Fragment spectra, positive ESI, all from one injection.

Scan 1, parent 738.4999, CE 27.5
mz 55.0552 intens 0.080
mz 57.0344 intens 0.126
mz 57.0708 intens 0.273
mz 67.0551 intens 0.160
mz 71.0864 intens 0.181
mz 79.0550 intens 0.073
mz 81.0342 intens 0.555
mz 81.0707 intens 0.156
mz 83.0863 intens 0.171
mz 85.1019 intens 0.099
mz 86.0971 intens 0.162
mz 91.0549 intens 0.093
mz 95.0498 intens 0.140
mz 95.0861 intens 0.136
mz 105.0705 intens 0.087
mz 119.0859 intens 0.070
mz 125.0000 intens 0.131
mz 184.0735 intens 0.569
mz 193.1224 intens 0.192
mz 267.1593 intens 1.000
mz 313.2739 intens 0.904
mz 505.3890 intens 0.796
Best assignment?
Ranked ion formulas (unconfirmed): C41H74NO6P2+ 0.11. Small ions: 119.0859 C9H11+, 105.0705 C8H9+, 95.0861 C7H11+, 95.0498 C6H7O+, 91.0549 C7H7+.

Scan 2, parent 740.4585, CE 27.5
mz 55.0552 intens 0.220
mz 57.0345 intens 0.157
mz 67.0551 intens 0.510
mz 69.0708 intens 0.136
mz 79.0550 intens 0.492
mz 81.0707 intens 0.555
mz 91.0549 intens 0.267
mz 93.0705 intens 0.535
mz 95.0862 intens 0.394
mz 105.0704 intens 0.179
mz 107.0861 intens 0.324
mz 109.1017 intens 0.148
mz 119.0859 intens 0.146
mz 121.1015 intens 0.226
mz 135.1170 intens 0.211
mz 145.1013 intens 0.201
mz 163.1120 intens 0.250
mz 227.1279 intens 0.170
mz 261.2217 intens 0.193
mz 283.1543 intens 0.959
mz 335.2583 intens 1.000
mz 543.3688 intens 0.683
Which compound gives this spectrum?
Best ion formula, uncertain: C39H66NO12+.
Fragment ions: 543.3688 C33H51O6+; 335.2583 C21H35O3+; 283.1543 C15H23O5+; 261.2217 C18H29O+; 227.1279 C12H19O4+; 163.1120 C11H15O+; 145.1013 C11H13+; 135.1170 C10H15+; 121.1015 C9H13+; 119.0859 C9H11+; 109.1017 C8H13+; 107.0861 C8H11+; 105.0704 C8H9+; 95.0862 C7H11+; 93.0705 C7H9+; 91.0549 C7H7+; 81.0707 C6H9+; 79.0550 C6H7+; 69.0708 C5H9+; 67.0551 C5H7+; 57.0345 C3H5O+; 55.0552 C4H7+

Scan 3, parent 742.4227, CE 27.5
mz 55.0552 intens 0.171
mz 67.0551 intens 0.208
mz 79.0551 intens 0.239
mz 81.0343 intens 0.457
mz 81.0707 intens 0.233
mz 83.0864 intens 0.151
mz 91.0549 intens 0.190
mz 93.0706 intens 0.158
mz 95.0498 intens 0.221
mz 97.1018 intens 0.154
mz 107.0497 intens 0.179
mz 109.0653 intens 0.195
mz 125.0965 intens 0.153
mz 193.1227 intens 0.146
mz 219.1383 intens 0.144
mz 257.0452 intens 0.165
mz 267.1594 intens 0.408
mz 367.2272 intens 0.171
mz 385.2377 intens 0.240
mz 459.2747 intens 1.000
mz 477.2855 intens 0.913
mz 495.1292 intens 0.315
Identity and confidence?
Small ions: 125.0965 C8H13O+, 109.0653 C7H9O+, 107.0497 C7H7O+, 97.1018 C7H13+, 95.0498 C6H7O+, 91.0549 C7H7+. Commonly read as 91.0549 (benzyl or tropylium), though other structures fit.

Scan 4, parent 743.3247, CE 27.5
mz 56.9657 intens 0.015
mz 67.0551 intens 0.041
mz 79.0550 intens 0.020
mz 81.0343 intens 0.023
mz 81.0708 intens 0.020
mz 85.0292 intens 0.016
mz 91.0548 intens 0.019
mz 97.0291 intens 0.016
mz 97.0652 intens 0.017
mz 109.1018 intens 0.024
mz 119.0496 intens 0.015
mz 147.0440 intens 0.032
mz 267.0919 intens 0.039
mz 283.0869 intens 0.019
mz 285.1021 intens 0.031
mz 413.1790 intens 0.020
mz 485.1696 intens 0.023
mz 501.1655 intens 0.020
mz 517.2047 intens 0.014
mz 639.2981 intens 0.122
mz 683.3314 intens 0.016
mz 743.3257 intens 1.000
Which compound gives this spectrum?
Small ions: 109.1018 C8H13+, 97.0652 C6H9O+, 91.0548 C7H7+. Commonly read as 91.0548 (benzyl or tropylium), though other structures fit.

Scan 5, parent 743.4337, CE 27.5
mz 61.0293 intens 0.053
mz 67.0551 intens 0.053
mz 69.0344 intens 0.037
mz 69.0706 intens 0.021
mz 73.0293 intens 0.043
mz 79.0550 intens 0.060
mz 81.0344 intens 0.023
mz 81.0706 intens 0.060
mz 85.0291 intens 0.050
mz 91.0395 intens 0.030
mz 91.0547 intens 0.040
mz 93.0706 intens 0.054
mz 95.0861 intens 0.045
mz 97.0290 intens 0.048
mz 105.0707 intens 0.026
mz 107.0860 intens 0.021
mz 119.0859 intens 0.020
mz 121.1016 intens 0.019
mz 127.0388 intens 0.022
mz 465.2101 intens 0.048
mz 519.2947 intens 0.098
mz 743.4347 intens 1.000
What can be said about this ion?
Small ions: 127.0388 C6H7O3+, 121.1016 C9H13+, 119.0859 C9H11+, 107.0860 C8H11+, 97.0290 C5H5O2+, 95.0861 C7H11+, 93.0706 C7H9+, 91.0547 C7H7+, 91.0395 C3H7O3+. Commonly read as 91.0547 (benzyl or tropylium), though other structures fit.

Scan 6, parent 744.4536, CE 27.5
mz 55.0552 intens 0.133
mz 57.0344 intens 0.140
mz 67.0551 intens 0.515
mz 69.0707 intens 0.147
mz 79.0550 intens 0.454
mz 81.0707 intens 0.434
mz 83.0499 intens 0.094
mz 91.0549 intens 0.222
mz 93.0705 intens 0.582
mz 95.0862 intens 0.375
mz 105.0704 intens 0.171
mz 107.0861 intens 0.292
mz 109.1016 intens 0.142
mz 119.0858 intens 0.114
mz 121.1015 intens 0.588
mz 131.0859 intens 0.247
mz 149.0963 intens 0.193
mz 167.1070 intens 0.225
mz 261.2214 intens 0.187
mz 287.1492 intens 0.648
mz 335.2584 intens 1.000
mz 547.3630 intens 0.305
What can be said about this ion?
Likely formula C38H62O13 ([M+NH4]+, ion C38H66NO13+).
Fragment ions: 547.3630 C32H51O7+; 335.2584 C21H35O3+; 287.1492 C14H23O6+; 261.2214 C18H29O+; 167.1070 C10H15O2+; 149.0963 C10H13O+; 131.0859 C10H11+; 121.1015 C9H13+; 119.0858 C9H11+; 109.1016 C8H13+; 107.0861 C8H11+; 105.0704 C8H9+; 95.0862 C7H11+; 93.0705 C7H9+; 91.0549 C7H7+; 83.0499 C5H7O+; 81.0707 C6H9+; 79.0550 C6H7+; 69.0707 C5H9+; 67.0551 C5H7+; 57.0344 C3H5O+; 55.0552 C4H7+

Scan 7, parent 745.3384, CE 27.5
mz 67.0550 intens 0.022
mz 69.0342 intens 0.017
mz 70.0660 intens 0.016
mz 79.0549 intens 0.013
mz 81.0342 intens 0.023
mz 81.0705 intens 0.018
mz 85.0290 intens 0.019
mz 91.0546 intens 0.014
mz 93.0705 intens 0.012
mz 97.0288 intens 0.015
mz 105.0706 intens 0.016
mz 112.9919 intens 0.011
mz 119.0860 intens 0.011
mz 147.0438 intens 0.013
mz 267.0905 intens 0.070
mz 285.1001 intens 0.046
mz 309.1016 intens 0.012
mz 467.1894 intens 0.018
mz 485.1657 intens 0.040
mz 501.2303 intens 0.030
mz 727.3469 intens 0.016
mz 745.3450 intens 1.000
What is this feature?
Small ions: 119.0860 C9H11+, 105.0706 C8H9+, 97.0288 C5H5O2+, 93.0705 C7H9+, 91.0546 C7H7+, 85.0290 C4H5O2+, 81.0705 C6H9+, 81.0342 C5H5O+, 79.0549 C6H7+. Commonly read as 91.0546 (benzyl or tropylium), though other structures fit.

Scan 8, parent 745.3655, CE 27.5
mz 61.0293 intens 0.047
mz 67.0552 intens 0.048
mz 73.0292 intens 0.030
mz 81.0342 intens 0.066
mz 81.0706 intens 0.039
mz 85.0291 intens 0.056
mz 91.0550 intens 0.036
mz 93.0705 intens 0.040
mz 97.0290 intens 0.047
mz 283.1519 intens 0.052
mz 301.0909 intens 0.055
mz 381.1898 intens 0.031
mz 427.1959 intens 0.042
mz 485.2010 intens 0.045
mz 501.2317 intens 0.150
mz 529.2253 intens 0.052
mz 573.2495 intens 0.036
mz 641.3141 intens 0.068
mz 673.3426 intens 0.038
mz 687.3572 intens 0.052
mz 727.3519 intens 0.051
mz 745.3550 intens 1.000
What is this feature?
Best ion formula, uncertain: C34H58NaO16+.
Fragment ions: 745.3550 C34H58NaO16+ (precursor); 727.3519 C34H56NaO15+ (H2O lost); 687.3572 C32H56NaO14+ (C2H2O2 lost); 641.3141 C30H50NaO13+; 529.2253 C23H38NaO12+; 501.2317 C22H38NaO11+; 485.2010 C21H34NaO11+; 427.1959 C19H32NaO9+; 381.1898 C18H30NaO7+; 301.0909 C11H18NaO8+; 283.1519 C13H24NaO5+; 97.0290 C5H5O2+; 93.0705 C7H9+; 91.0550 C7H7+; 85.0291 C4H5O2+; 81.0706 C6H9+; 81.0342 C5H5O+; 73.0292 C3H5O2+; 67.0552 C5H7+; 61.0293 C2H5O2+

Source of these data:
Study organism: Juncus setchuensis
Acquired on: Q Exactive
Study: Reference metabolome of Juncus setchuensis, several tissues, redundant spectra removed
